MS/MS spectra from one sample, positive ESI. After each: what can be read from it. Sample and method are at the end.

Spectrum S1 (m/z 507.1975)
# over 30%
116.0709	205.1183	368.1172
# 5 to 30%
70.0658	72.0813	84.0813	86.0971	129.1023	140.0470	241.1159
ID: By mass alone: 116.0709 C5H10NO2+, 86.0971 C5H12N+, 84.0813 C5H10N+, 72.0813 C4H10N+, 70.0658 C4H8N+. Often a marker: 70.0658 (proline immonium); isomers are possible. No formula scored well. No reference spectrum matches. RT = 0.9 min

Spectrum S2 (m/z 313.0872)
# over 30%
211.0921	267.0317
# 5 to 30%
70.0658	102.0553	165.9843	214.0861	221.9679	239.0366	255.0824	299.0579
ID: By mass alone: 102.0553 C4H8NO2+, 70.0658 C4H8N+. No formula scored well. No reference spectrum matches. RT = 1.0 min

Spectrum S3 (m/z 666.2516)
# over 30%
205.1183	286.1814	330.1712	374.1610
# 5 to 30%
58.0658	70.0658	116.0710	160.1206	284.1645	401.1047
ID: By mass alone: 116.0710 C5H10NO2+, 70.0658 C4H8N+, 58.0658 C3H8N+. No formula scored well. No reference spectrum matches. RT = 1.0 min

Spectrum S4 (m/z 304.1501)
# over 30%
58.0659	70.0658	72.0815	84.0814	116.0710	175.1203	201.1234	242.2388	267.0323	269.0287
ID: Ion C12H22N3O6+, likely [M+H]+ of C12H21N3O6; structure open. RT = 1.0 min.
Peak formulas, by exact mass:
  m/z 58.0659 C3H8N+
  m/z 70.0658 C4H8N+
  m/z 72.0815 C4H10N+
  m/z 84.0814 C5H10N+
  m/z 116.0710 C5H10NO2+
  m/z 201.1234 C9H17N2O3+

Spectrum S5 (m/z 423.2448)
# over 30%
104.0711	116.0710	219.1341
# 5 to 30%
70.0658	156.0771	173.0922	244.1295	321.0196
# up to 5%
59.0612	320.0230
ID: By mass alone: 173.0922 C7H13N2O3+, 156.0771 C6H10N3O2+, 116.0710 C5H10NO2+, 104.0711 C4H10NO2+, 70.0658 C4H8N+. Often a marker: 70.0658 (proline immonium); isomers are possible. Ranked ion formulas (unconfirmed): C17H35N4O8+, score 0.30. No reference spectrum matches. RT = 1.0 min

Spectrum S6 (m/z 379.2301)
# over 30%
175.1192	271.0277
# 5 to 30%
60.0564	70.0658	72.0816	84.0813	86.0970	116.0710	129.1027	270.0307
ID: By mass alone: 129.1027 C6H13N2O+, 116.0710 C5H10NO2+, 86.0970 C5H12N+, 84.0813 C5H10N+, 72.0816 C4H10N+, 70.0658 C4H8N+. Often a marker: 70.0658 (proline immonium); isomers are possible. No formula scored well. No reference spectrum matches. RT = 1.0 min

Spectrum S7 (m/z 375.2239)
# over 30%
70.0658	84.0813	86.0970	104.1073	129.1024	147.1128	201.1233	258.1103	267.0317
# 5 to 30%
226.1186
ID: Ion C16H31N4O6+, likely [M+H]+ of C16H30N4O6; structure open. Class: Polypeptides. RT = 1.2 min.
Peak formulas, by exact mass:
  m/z 70.0658 C4H8N+
  m/z 84.0813 C5H10N+
  m/z 86.0970 C5H12N+
  m/z 104.1073 C5H14NO+
  m/z 129.1024 C6H13N2O+
  m/z 147.1128 C6H15N2O2+
  m/z 201.1233 C9H17N2O3+
  m/z 226.1186 C10H16N3O3+

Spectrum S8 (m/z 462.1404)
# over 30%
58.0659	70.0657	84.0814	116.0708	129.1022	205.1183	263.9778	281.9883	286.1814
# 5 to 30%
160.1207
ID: By mass alone: 116.0708 C5H10NO2+, 84.0814 C5H10N+, 70.0657 C4H8N+, 58.0659 C3H8N+. Often a marker: 84.0814 (lysine or pipecolate immonium), 70.0657 (proline immonium); isomers are possible. No formula scored well. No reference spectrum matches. RT = 1.2 min

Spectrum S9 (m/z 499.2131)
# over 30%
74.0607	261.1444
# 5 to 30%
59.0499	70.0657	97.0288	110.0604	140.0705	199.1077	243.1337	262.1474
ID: By mass alone: 110.0604 C6H8NO+, 97.0288 C5H5O2+, 74.0607 C3H8NO+, 70.0657 C4H8N+, 59.0499 C3H7O+. No formula scored well. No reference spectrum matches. RT = 1.2 min

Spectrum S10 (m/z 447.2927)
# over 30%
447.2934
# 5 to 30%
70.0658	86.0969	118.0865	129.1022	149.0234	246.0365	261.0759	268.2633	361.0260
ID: By mass alone: 118.0865 C5H12NO2+, 86.0969 C5H12N+, 70.0658 C4H8N+. Often a marker: 86.0969 (leucine or isoleucine immonium), 70.0658 (proline immonium); isomers are possible. No formula scored well. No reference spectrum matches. RT = 1.2 min

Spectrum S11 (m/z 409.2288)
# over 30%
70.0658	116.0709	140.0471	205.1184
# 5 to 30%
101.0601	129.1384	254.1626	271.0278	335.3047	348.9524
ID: By mass alone: 116.0709 C5H10NO2+, 101.0601 C5H9O2+, 70.0658 C4H8N+. Often a marker: 70.0658 (proline immonium); isomers are possible. No formula scored well. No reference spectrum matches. RT = 1.2 min

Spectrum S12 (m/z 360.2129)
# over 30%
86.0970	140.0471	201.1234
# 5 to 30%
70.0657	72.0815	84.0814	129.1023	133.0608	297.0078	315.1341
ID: Tentatively Leu-Asp-Ile, CCC(C)C(NC(=O)C(CC(=O)O)NC(=O)C(N)CC(C)C)C(=O)O or a related isomer (C16H29N3O6, [M+H]+). RT = 1.2 min.
Peak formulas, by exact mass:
  m/z 70.0657 C4H8N+
  m/z 72.0815 C4H10N+
  m/z 84.0814 C5H10N+
  m/z 86.0970 C5H12N+
  m/z 129.1023 C6H13N2O+
  m/z 133.0608 C4H9N2O3+
  m/z 140.0471 C7H8O3+•
  m/z 201.1234 C9H17N2O3+

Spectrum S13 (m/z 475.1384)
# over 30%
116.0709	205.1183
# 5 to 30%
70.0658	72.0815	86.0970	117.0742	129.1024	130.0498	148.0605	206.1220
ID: Ranked ion formulas (unconfirmed): C19H27N2O10S+, score 0.68. If right, neutral C19H26N2O10S, [M+H]+. If C19H27N2O10S+: fragment formulas: 205.1183 C8H17N2O4+, 148.0605 C5H10NO4+, 130.0498 C5H8NO3+, 129.1024 C6H13N2O+, 116.0709 C5H10NO2+, 86.0970 C5H12N+, 72.0815 C4H10N+, 70.0658 C4H8N+. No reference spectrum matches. RT = 1.3 min

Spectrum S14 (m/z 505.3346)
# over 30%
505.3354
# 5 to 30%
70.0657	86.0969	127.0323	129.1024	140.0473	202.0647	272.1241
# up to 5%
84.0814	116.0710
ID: By mass alone: 129.1024 C6H13N2O+, 116.0710 C5H10NO2+, 86.0969 C5H12N+, 84.0814 C5H10N+, 70.0657 C4H8N+. Often a marker: 86.0969 (leucine or isoleucine immonium), 84.0814 (lysine or pipecolate immonium), 70.0657 (proline immonium); isomers are possible. No formula scored well. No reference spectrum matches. RT = 1.3 min

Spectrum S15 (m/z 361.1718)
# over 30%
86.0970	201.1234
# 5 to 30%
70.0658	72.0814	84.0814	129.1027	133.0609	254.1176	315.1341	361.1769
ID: Ion formula probably C14H25N4O7+. RT = 1.3 min.
Peak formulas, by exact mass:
  m/z 70.0658 C4H8N+
  m/z 72.0814 C4H10N+
  m/z 84.0814 C5H10N+
  m/z 86.0970 C5H12N+
  m/z 129.1027 C6H13N2O+
  m/z 133.0609 C4H9N2O3+
  m/z 201.1234 C9H17N2O3+
  m/z 361.1769 precursor
Structure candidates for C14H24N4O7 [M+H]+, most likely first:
  0.14 Leu-Asp-Asn, CC(C)CC(N)C(=O)NC(CC(=O)O)C(=O)NC(CC(N)=O)C(=O)O
  0.05 Ile-Asp-Asn, CCC(C)C(N)C(=O)NC(CC(=O)O)C(=O)NC(CC(N)=O)C(=O)O
  0.05 Val-Glu-Asn, CC(C)C(N)C(=O)NC(CCC(=O)O)C(=O)NC(CC(N)=O)C(=O)O
  0.76 not listed

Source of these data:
Species: Bathymodiolus puteoserpentis
MS platform: Q Exactive
Preparation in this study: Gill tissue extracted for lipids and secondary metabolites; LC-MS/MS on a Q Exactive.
Material: gill tissue
Title: Bathymodiolus comp
Tags: metabolomics
